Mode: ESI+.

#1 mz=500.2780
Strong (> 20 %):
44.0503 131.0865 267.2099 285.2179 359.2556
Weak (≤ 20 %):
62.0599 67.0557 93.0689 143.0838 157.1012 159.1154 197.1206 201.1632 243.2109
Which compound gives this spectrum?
By mass alone: 157.1012 C12H13+, 62.0599 C2H8NO+.

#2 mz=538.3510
Strong (> 20 %):
104.1070 [C5H14NO+] 184.0735 [C5H15NO4P+] 520.3380 [C26H51NO7P+]
Weak (≤ 20 %):
60.0800 [C3H10N+] 86.0965 [C5H12N+] 217.0278 258.1108 362.2744 363.2848 469.6937 495.2089 502.3264 [C26H49NO6P+] 521.3408 538.3505 [C26H53NO8P+ precursor]
What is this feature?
Likely the lipid LPC 18:1;O (C26H52NO8P, [M+H]+). Estimated probability 0.84.

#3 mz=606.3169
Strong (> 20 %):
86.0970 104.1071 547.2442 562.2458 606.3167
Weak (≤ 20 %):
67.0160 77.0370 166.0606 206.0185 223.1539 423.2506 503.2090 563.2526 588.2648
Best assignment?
Mass differences fit C3H9N to 547.2442. By mass alone: 104.1071 C5H14NO+. Often a marker: 104.1071 (choline); isomers are possible.

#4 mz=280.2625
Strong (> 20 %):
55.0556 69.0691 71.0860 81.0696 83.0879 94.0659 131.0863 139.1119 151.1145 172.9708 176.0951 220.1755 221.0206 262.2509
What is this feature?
Ion formula probably C18H34NO+. Some main peaks are unassigned, so the spectrum may be mixed.

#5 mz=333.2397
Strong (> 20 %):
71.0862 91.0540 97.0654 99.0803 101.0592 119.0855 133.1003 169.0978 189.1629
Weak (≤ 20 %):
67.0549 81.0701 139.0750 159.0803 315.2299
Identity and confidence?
Ranked ion formulas (unconfirmed): C19H34NaO3+, score 0.19. Mass differences fit H2O to 315.2299. By mass alone: 133.1003 C10H13+, 119.0855 C9H11+, 101.0592 C5H9O2+, 99.0803 C6H11O+, 91.0540 C7H7+, 81.0701 C6H9+. Often a marker: 91.0540 (benzyl or tropylium); isomers are possible.

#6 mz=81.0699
Strong (> 20 %):
41.0392 [C3H5+] 53.0389 [C4H5+] 62.9618 79.0543
Weak (≤ 20 %):
46.9687 77.0379 81.0670
Identity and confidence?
Ion formula probably C6H9+. Estimated probability 0.73.

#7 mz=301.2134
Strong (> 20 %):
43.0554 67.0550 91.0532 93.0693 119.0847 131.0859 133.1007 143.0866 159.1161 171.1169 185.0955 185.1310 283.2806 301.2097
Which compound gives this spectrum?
Ion formula probably C18H30NaO2+. This scan alone may not settle the call.

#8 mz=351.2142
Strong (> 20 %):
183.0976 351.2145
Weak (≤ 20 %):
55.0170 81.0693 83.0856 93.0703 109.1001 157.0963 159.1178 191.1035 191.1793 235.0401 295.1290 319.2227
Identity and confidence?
By mass alone: 93.0703 C7H9+, 83.0856 C6H11+, 81.0693 C6H9+.

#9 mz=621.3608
Strong (> 20 %):
445.3269 [C26H46NaO4+] 621.3574 [C32H54NaO10+ precursor]
Weak (≤ 20 %):
133.0842 144.0738 446.3308 603.3149
What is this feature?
Ion formula probably C32H54NaO10+. Estimated probability 0.59.

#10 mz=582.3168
Strong (> 20 %):
104.1070 [C5H14NO+] 297.1227 [C13H23NaO4P+] 523.2410 [C25H41NaO8P+] 582.3158 [C28H50NNaO8P+ precursor]
Weak (≤ 20 %):
86.0956 [C5H12N+] 199.1104 [C14H15O+] 479.2072 505.2332 524.2418
Identity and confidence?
Tentatively the lipid PC 20:3 (C28H50NO8P, [M+Na]+). Estimated probability 0.54.

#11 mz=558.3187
Strong (> 20 %):
104.1069 [C5H14NO+] 184.0727 [C5H15NO4P+] 558.3176 [C28H49NO8P+ precursor]
Weak (≤ 20 %):
60.0819 86.0959 [C5H12N+] 185.0723 205.1178 499.2434 [C25H40O8P+] 540.3056 [C28H47NO7P+]
Which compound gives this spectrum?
Tentatively the lipid LPC 20:5;O (C28H48NO8P, [M+H]+). Estimated probability 0.64.

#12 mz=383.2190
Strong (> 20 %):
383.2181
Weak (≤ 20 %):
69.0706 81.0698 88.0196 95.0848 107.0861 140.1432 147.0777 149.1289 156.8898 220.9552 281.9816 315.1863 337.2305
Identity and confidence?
C22H32NaO4+; most likely C22H32O4 as [M+Na]+. No structure assigned.

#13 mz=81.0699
Strong (> 20 %):
41.0393 [C3H5+] 53.0389 [C4H5+] 77.0394 79.0546 81.0698 [C6H9+ precursor]
Weak (≤ 20 %):
51.0225 [C4H3+] 54.0337 62.9640
Best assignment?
Ion formula probably C6H9+. May be an in-source fragment. Estimated probability 0.86.

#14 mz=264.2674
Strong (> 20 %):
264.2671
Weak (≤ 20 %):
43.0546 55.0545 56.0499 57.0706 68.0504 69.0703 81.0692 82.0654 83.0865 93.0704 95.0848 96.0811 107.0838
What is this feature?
Ranked ion formulas (unconfirmed): C18H34N+, score 0.46. By mass alone: 96.0811 C6H10N+, 95.0848 C7H11+, 82.0654 C5H8N+, 81.0692 C6H9+, 69.0703 C5H9+, 56.0499 C3H6N+, 55.0545 C4H7+, 43.0546 C3H7+.

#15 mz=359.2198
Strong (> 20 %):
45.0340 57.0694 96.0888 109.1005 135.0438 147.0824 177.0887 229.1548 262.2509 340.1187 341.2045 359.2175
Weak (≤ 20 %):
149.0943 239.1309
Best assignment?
By mass alone: 109.1005 C8H13+, 57.0694 C4H9+, 45.0340 C2H5O+.

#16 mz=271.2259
Strong (> 20 %):
43.0548 [C3H7+] 55.0546 [C4H7+] 69.0699 [C5H9+] 71.0863 [C5H11+] 81.0694 [C6H9+] 95.0855 [C7H11+] 99.0806 [C6H11O+] 105.0703 [C8H9+] 119.0848 [C9H11+] 121.1008 [C9H13+]
Weak (≤ 20 %):
95.0480 [C6H7O+] 109.0994 186.1181 197.1312
What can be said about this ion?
Ion formula probably C16H31O3+. Estimated probability 0.59.
Possible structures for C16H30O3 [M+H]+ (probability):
11-Oxohexadecanoic acid, CCCCCC(=O)CCCCCCCCCC(=O)O: 14%
none of these: 86%

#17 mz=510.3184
Strong (> 20 %):
104.1068 [C5H14NO+] 184.0721 [C5H15NO4P+] 510.3174 [C24H49NO8P+ precursor]
Weak (≤ 20 %):
86.0967 [C5H12N+] 492.3068 [C24H47NO7P+]
What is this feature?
Tentatively the lipid LPC 16:1;O (C24H48NO8P, [M+H]+). Estimated probability 0.93.

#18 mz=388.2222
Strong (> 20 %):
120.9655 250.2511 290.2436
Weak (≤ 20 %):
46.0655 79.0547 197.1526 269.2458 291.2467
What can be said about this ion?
Ion formula probably C17H36NNaO5P+. Some main peaks are unassigned, so the spectrum may be mixed.

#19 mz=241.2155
Strong (> 20 %):
43.0545 [C3H7+] 57.0696 [C4H9+] 69.0703 [C5H9+] 71.0848 [C5H11+] 81.0692 [C6H9+] 83.0856 [C6H11+] 95.0847 [C7H11+] 97.0636 [C6H9O+] 107.0849 [C8H11+] 111.0798 [C7H11O+] 111.1150 123.1156 [C9H15+] 128.0610 157.0988
Annotation?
Tentatively the lipid FA 15:1 (C15H28O2, [M+H]+). Estimated probability 0.58.

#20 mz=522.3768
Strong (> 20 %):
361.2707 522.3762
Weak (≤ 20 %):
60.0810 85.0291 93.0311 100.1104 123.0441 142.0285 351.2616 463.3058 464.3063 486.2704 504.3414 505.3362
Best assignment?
By mass alone: 123.0441 C7H7O2+, 60.0810 C3H10N+.

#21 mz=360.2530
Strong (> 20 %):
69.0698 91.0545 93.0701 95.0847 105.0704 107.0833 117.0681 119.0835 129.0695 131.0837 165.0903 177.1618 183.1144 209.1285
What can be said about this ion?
Ion formula C22H34NO3+; adduct and structure open.

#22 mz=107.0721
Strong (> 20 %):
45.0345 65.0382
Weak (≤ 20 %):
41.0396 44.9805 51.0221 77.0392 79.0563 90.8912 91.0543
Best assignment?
By mass alone: 91.0543 C7H7+, 65.0382 C5H5+. Often a marker: 91.0543 (benzyl or tropylium); isomers are possible.

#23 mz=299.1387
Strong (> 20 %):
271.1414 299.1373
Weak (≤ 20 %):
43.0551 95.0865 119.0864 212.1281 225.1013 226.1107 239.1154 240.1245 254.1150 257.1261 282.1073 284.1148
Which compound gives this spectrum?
Ion formula probably C17H19N2O3+.

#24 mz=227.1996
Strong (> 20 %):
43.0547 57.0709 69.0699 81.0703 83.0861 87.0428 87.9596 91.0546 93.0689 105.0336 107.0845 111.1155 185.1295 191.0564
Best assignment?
Ion formula probably C14H27O2+.

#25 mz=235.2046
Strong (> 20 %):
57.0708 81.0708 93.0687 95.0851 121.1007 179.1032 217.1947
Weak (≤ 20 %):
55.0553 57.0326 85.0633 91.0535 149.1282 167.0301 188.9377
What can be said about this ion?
Ion formula probably C16H27O+.

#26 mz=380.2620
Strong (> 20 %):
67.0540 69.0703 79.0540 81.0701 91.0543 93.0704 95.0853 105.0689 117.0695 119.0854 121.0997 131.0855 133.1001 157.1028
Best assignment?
By mass alone: 131.0855 C10H11+, 119.0854 C9H11+, 117.0695 C9H9+, 95.0853 C7H11+, 91.0543 C7H7+, 81.0701 C6H9+, 79.0540 C6H7+, 69.0703 C5H9+, 67.0540 C5H7+. Often a marker: 91.0543 (benzyl or tropylium); isomers are possible.

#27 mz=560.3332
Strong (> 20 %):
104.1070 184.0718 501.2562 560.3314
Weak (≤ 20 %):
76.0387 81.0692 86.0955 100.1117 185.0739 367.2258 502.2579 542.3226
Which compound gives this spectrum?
By mass alone: 104.1070 C5H14NO+, 81.0692 C6H9+, 76.0387 C2H6NO2+. Often a marker: 104.1070 (choline); isomers are possible.

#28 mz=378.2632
Strong (> 20 %):
79.0536 [C6H7+] 81.0705 [C6H9+] 85.0281 [C4H5O2+] 93.0700 [C7H9+] 105.0687 [C8H9+] 117.0700 [C9H9+] 119.0855 [C9H11+] 129.0162 131.0860 [C10H11+] 133.1006 [C10H13+] 143.0857 [C11H11+] 145.0999 [C11H13+] 175.1465 262.2499
What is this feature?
Ion formula C22H36NO4+; adduct and structure open. Estimated probability 0.99.

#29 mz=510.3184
Strong (> 20 %):
104.1064 [C5H14NO+] 184.0716 [C9H12O4+•] 510.3187 [C24H49NO8P+ precursor]
Weak (≤ 20 %):
335.2476 492.3067 [C24H47NO7P+]
Identity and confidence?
Tentatively the lipid LPC 16:1;O (C24H48NO8P, [M+H]+). Estimated probability 0.91.

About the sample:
Organism or sample type: Homo sapiens
Instrument: 6545 Q-TOF LC/MS
Title: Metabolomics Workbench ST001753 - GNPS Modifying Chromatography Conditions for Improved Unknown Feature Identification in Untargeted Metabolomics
